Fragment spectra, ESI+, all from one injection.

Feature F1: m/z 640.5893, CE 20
283.264	100	C18H35O2+
640.588	70	precursor
255.233	10	C16H31O2+
311.295	8	C20H39O2+
89.060	7
133.087	6
610.815	6
71.086	6	C5H11+
121.109	6
257.249	6	C16H33O2+
460.995	6
379.830	6
153.987	6
497.209	6
422.218	6
177.113	5
79.941	5
167.826	5
Assignment: Best ion formula, uncertain: C39H78NO5+. Estimated probability 0.80.

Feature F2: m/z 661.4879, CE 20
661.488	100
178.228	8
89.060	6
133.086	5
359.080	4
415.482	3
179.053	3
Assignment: The ion is C34H70NaO10+. Another ion of the same compound would help confirm this.

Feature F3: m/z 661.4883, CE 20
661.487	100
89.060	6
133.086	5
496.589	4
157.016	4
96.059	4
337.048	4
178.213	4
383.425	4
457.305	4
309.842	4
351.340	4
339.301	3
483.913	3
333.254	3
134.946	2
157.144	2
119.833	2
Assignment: The ion is C34H70NaO10+. Another ion of the same compound would help confirm this.

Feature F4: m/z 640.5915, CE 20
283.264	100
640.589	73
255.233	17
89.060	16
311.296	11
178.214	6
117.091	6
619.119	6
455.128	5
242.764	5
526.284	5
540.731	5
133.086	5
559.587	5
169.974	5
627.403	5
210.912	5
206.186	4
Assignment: Fragments with one fitting formula: 117.091 C6H13O2+, 89.060 C4H9O2+. No formula scored well. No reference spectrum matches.

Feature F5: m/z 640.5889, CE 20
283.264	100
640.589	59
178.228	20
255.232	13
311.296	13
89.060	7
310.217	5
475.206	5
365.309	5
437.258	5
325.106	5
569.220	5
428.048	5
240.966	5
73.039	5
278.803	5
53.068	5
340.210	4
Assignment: Fragments with one fitting formula: 89.060 C4H9O2+. Candidate ion formulas, none certain: C39H78NO5+ (36% of fragment height). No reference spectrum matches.

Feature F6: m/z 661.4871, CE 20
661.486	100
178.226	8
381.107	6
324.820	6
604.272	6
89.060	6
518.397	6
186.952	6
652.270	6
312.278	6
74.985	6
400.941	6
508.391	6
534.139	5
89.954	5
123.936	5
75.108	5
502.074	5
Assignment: The ion is C34H70NaO10+. Another ion of the same compound would help confirm this.

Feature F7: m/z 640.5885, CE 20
283.264	100	C18H35O2+
640.587	62	precursor
178.228	23
89.060	13
255.232	12	C16H31O2+
311.296	7	C20H39O2+
426.798	7
435.316	7
217.031	6
248.193	6
321.261	6
573.945	6
221.178	6
624.282	6
308.746	6
410.404	6
599.232	6
415.987	6
Assignment: Best ion formula, uncertain: C39H78NO5+. Estimated probability 0.55.

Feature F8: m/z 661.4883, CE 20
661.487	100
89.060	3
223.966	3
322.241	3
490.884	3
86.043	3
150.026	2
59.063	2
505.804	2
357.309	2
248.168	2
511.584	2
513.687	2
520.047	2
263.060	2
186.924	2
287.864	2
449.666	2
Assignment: The ion is C34H70NaO10+. Another ion of the same compound would help confirm this.

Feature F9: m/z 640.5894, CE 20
283.264	100	C18H35O2+
640.589	71	precursor
255.232	10	C16H31O2+
311.295	10	C20H39O2+
89.060	9
455.129	7
257.248	6	C16H33O2+
133.086	5
Assignment: Best ion formula, uncertain: C39H78NO5+. Estimated probability 0.80.

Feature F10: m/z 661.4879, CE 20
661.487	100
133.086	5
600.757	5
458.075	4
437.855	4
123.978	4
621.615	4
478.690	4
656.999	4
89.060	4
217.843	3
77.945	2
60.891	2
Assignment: The ion is C34H70NaO10+. Another ion of the same compound would help confirm this.

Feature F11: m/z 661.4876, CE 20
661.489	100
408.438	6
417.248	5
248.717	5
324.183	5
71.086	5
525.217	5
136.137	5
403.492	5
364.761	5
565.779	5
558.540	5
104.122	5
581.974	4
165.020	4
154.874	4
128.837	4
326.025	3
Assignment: The ion is C34H70NaO10+. Another ion of the same compound would help confirm this.

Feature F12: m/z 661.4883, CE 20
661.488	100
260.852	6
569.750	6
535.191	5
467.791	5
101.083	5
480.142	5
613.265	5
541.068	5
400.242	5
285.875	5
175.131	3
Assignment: The ion is C34H70NaO10+. Another ion of the same compound would help confirm this.

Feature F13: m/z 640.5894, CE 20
283.263	100	C18H35O2+
640.587	65	precursor
255.232	12	C16H31O2+
311.294	8	C20H39O2+
89.060	6
602.015	4
617.606	4
515.352	4
Assignment: Best ion formula, uncertain: C39H78NO5+. Estimated probability 0.80.

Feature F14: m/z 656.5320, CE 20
301.274	100	C18H37O3+
257.248	46	C16H33O2+
89.060	42
117.091	31	C6H13O2+
85.102	29	C6H13+
133.086	20
71.086	20	C5H11+
57.070	20	C4H9+
221.139	19
175.133	18	C9H19O3+
213.221	17	C14H29O+
97.101	14	C7H13+
111.117	11	C8H15+
131.107	10	C7H15O2+
407.336	10
169.195	10	C12H25+
99.117	10	C7H15+
193.143	8	C9H21O4+
Assignment: Tentatively CCCCCCCCCCCCCOCC(C)OCC(C)OCC(C)OCCOCCOCCOCCOCCOCCO or a related isomer (C34H70O10, [M+NH4]+). Estimated probability 0.51.

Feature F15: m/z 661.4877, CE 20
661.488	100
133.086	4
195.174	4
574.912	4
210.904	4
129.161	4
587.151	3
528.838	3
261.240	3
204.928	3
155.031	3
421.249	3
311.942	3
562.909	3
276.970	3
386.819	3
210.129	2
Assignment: The ion is C34H70NaO10+. Another ion of the same compound would help confirm this.

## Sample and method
Organism listed for the study: Homo sapiens
Data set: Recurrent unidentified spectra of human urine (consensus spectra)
